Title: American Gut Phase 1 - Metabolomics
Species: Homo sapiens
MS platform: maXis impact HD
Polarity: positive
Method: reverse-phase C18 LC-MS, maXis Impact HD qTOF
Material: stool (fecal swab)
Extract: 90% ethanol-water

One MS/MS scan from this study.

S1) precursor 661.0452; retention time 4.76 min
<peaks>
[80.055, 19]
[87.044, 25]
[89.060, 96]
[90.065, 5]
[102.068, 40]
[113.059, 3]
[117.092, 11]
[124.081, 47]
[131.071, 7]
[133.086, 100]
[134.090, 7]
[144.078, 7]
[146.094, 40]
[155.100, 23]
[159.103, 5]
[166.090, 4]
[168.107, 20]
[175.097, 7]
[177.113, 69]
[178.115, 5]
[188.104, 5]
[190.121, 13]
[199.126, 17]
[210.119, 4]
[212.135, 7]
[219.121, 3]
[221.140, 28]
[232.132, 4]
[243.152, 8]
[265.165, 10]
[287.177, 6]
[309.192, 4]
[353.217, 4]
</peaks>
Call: Low-mass fragments fit 131.071 C6H11O3+, 117.092 C6H13O2+, 89.060 C4H9O2+, 87.044 C4H7O2+. Often a marker: 89.060 (polyethylene glycol unit); isomers are possible.
